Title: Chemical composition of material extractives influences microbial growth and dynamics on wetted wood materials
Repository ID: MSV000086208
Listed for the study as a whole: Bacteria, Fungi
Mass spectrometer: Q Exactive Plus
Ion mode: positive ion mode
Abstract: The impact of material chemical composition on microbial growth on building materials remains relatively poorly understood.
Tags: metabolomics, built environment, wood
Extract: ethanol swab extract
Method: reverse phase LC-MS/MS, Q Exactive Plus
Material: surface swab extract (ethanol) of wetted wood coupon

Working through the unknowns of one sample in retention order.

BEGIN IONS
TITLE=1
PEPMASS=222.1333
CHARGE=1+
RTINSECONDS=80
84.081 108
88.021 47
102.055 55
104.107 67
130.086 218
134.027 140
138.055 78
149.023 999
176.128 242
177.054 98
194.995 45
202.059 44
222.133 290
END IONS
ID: By mass alone: 104.107 C5H14NO+, 102.055 C4H8NO2+, 84.081 C5H10N+.

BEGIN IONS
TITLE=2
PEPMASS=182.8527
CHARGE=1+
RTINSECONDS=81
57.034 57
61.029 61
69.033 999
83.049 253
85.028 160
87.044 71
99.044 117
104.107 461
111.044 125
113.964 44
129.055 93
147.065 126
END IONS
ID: Unknown.

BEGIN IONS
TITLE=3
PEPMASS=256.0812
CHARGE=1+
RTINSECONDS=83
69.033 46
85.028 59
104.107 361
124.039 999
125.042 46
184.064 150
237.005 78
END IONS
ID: By mass alone: 104.107 C5H14NO+. Often a marker: 104.107 (choline); isomers are possible.

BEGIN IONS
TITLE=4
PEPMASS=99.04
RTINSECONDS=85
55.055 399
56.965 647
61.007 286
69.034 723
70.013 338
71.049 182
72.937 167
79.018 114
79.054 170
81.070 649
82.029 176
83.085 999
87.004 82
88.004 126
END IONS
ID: Unassigned.

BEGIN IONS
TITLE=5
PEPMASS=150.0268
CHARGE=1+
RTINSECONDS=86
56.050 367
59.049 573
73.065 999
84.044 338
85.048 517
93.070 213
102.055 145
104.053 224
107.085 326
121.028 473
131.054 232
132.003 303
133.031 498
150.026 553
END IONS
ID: Not annotated.

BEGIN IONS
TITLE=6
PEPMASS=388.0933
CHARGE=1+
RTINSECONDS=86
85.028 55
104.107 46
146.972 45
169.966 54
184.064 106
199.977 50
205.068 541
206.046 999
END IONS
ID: No annotation.

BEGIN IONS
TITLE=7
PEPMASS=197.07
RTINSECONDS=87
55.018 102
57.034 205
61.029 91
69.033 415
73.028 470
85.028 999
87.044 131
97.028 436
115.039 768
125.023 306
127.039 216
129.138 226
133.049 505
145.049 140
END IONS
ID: By mass alone: 87.044 C4H7O2+, 73.028 C3H5O2+, 61.029 C2H5O2+, 57.034 C3H5O+, 55.018 C3H3O+.

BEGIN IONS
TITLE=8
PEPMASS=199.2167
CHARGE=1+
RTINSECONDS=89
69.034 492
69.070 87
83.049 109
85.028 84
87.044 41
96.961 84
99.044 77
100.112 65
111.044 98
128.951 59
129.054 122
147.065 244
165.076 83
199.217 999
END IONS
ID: By mass alone: 100.112 C6H14N+, 69.070 C5H9+.

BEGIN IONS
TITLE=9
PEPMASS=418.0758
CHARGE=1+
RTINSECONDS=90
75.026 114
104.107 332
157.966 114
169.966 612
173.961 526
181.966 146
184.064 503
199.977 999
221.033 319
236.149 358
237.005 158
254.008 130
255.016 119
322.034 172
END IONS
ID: Probably not a sample metabolite as such: iron adduct ion, FeC12H26O12+.

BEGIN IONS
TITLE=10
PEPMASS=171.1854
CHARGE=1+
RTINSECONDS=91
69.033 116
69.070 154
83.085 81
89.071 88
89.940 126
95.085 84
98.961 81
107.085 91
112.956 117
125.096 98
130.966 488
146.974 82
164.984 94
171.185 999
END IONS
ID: By mass alone: 83.085 C6H11+, 69.070 C5H9+.

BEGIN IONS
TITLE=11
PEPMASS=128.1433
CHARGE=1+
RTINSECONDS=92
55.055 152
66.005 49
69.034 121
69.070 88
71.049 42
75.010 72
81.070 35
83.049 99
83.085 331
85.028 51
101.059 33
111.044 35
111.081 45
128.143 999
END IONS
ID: By mass alone: 83.085 C6H11+, 69.070 C5H9+, 55.055 C4H7+.

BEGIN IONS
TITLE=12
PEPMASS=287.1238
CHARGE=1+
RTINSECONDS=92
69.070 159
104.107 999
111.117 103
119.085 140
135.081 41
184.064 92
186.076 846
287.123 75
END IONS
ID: By mass alone: 111.117 C8H15+, 104.107 C5H14NO+, 69.070 C5H9+. Often a marker: 104.107 (choline); isomers are possible.

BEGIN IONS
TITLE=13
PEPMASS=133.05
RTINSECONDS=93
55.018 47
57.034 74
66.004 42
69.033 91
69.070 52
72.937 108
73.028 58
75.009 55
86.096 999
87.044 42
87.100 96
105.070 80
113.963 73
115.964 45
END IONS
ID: By mass alone: 75.009 C2H3O3+, 73.028 C3H5O2+, 57.034 C3H5O+.

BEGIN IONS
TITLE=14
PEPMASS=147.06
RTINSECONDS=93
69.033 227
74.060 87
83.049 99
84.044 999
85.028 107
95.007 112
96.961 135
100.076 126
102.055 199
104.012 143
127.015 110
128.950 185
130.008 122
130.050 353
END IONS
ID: By mass alone: 74.060 C3H8NO+.

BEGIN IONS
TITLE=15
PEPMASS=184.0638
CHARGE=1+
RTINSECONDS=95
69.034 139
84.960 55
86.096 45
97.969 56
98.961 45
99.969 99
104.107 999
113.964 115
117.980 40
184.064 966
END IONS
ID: By mass alone: 104.107 C5H14NO+. Often a marker: 104.107 (choline); isomers are possible.

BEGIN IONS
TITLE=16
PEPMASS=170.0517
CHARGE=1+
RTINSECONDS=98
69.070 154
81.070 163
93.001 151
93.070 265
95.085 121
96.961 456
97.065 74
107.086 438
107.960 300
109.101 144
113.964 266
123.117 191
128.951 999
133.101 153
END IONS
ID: Not annotated.

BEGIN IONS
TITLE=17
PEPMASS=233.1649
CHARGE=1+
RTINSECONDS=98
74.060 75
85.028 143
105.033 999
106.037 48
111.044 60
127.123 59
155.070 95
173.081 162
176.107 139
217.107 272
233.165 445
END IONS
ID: By mass alone: 127.123 C7H15N2+, 74.060 C3H8NO+.

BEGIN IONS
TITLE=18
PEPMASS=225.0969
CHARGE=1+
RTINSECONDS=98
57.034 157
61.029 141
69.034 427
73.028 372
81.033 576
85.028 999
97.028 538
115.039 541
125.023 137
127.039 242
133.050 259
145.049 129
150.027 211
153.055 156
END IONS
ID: By mass alone: 73.028 C3H5O2+, 61.029 C2H5O2+, 57.034 C3H5O+.

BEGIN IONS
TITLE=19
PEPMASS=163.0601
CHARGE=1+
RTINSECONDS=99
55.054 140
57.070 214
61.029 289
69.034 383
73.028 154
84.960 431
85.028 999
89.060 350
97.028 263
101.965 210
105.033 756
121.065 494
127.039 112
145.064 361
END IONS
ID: By mass alone: 89.060 C4H9O2+, 73.028 C3H5O2+, 61.029 C2H5O2+, 57.070 C4H9+, 55.054 C4H7+. Often a marker: 89.060 (polyethylene glycol unit); isomers are possible.

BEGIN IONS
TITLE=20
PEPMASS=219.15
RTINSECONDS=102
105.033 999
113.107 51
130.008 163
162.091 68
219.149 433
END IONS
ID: By mass alone: 113.107 C6H13N2+.

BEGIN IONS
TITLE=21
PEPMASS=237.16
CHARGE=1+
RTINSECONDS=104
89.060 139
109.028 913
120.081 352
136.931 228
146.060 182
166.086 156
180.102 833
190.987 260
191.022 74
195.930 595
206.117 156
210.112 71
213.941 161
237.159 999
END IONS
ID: By mass alone: 89.060 C4H9O2+. Often a marker: 89.060 (polyethylene glycol unit); isomers are possible.

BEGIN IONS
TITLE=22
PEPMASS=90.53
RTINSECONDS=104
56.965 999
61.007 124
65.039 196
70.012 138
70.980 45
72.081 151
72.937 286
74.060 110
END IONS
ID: No confident match or formula.

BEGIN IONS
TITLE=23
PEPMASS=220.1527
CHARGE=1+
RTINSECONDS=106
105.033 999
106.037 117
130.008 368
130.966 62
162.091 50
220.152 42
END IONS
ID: C13H19N2O+; most likely C13H18N2O as [M+H]+. No structure assigned. Class: Benzene and substituted derivatives. The selected precursor is its M+1 isotope peak.

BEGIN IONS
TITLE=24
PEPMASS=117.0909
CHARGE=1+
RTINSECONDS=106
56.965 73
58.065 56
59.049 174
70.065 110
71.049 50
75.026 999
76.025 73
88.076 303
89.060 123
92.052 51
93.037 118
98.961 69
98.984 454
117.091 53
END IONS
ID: By mass alone: 89.060 C4H9O2+, 88.076 C4H10NO+, 70.065 C4H8N+, 59.049 C3H7O+, 58.065 C3H8N+.

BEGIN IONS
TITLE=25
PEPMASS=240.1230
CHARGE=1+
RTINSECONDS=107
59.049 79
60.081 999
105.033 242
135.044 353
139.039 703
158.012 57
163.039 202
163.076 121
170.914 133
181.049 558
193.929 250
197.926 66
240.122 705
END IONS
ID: By mass alone: 60.081 C3H10N+, 59.049 C3H7O+.

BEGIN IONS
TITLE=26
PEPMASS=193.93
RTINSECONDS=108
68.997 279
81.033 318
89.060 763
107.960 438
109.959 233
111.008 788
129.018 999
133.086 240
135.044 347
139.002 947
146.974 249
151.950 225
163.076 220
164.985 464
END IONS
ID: Unassigned.

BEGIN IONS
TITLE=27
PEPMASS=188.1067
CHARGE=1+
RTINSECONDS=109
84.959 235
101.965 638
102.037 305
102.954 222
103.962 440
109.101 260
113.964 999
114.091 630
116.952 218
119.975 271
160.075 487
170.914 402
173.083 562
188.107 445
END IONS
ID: Unknown.

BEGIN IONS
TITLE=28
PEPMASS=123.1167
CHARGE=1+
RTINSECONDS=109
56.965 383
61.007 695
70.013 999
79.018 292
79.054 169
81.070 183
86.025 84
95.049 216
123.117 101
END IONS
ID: No annotation.

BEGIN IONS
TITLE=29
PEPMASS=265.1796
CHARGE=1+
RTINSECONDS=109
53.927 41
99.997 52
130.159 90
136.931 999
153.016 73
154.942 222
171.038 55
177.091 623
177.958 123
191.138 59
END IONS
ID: By mass alone: 130.159 C8H20N+.
